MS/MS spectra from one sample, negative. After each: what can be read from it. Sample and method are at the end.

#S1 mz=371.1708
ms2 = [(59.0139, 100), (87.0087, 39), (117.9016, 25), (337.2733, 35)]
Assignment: Ion formula probably C18H27O8-. The spectrum may be mixed. Retention 1140 s. CE 30.
Fragment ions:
  m/z 59.0139 C2H3O2-
  m/z 87.0087 C3H3O3-

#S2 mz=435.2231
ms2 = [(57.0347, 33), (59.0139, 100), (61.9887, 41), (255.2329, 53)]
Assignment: Ion formula probably C20H35O10-. A better scan would help confirm this. Retention 1140 s. CE 30.
Fragment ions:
  m/z 57.0347 C3H5O-
  m/z 59.0139 C2H3O2-
  m/z 255.2329 C16H31O2-

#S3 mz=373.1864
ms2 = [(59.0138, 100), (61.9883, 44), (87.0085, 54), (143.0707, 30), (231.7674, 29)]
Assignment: Ion formula probably C18H29O8-. Retention 1141 s. CE 30.
Fragment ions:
  m/z 59.0138 C2H3O2-
  m/z 87.0085 C3H3O3-
  m/z 143.0707 C7H11O3-

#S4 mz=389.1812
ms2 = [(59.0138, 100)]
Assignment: Ion formula probably C18H29O9-. The spectrum may be mixed. Retention 1141 s. CE 30.
Fragment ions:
  m/z 59.0138 C2H3O2-

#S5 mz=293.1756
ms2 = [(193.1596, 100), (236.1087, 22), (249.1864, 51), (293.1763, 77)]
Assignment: Likely formula C17H26O4 ([M-H]-, ion C17H25O4-). Retention 1141 s. CE 30.
Fragment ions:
  m/z 193.1596 C13H21O-
  m/z 249.1864 C16H25O2- (loss of CO2)
  m/z 293.1763 precursor

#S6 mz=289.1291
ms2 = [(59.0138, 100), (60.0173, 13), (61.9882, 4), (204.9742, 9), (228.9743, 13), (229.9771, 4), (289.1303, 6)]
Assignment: Ion formula probably C13H21O7-. A better scan would help confirm this. The spectrum may be mixed. Retention 1141 s. CE 30.
Fragment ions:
  m/z 59.0138 C2H3O2-
  m/z 289.1303 precursor

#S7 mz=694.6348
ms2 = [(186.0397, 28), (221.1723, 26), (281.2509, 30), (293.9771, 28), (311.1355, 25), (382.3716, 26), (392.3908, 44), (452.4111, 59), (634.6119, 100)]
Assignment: Ion formula C43H84NO5-; adduct and structure open. Retention 1141 s. CE 30.

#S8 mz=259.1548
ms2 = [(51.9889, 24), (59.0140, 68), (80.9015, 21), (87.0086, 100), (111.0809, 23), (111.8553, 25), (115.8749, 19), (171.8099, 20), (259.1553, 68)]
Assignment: Ion formula C13H23O5-; adduct and structure open. A better scan would help confirm this. The spectrum may be mixed. Retention 1141 s. CE 30.
Fragment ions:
  m/z 59.0140 C2H3O2-
  m/z 87.0086 C3H3O3-
  m/z 111.0809 C7H11O-
  m/z 259.1553 precursor

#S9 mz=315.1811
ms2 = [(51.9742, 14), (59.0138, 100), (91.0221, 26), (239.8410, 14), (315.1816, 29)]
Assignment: Ion formula C16H27O6-; adduct and structure open. A better scan would help confirm this. The spectrum may be mixed. Retention 1141 s. CE 30.
Fragment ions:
  m/z 59.0138 C2H3O2-
  m/z 315.1816 precursor

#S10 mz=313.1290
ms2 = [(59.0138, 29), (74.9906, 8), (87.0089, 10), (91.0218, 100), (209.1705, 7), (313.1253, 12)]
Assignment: Ion formula probably C15H21O7-. This ion alone may not settle the call. Much of the strong signal is not assigned to this ion. The spectrum may be mixed. Retention 1142 s. CE 30.

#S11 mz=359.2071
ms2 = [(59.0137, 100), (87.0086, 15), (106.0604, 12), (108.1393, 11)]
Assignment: Ion formula probably C18H31O7-. The spectrum may be mixed. Retention 1142 s. CE 30.
Fragment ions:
  m/z 59.0137 C2H3O2-
  m/z 87.0086 C3H3O3-

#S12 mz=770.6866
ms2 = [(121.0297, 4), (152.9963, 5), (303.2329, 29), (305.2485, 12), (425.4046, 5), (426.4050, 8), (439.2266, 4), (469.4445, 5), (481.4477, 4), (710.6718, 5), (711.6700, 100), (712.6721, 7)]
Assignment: Ion formula probably C46H92NO7-. Retention 1142 s. CE 30.

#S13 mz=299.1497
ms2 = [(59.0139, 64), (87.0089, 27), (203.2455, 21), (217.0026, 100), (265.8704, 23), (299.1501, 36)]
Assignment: Ion formula C15H23O6-; adduct and structure open. This ion alone may not settle the call. The spectrum may be mixed. Retention 1142 s. CE 30.

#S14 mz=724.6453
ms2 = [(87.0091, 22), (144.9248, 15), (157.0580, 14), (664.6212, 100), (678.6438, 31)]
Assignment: Ion formula probably C44H86NO6-. A better scan would help confirm this. Retention 1143 s. CE 30.

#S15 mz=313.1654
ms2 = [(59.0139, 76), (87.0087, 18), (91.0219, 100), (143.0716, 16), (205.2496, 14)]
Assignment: Ion formula probably C16H25O6-. A better scan would help confirm this. The spectrum may be mixed. Retention 1143 s. CE 30.

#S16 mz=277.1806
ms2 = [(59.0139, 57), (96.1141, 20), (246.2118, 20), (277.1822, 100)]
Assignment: Ion formula probably C17H25O3-. The spectrum may be mixed. Retention 1143 s. CE 30.
Fragment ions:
  m/z 59.0139 C2H3O2-
  m/z 277.1822 precursor

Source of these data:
Sample origin: Caenorhabditis elegans
MS platform: Thermo Orbitrap ID-X Tribrid
Medium: NGM plates with OP50, 51 mM NaCl
Method: negative mode lipidomics, C18
Material: whole worms (day 1 adults)
Genotype: wild type
Time: day 1 adult
This injection: sample source: C.Elegans tissue
Title: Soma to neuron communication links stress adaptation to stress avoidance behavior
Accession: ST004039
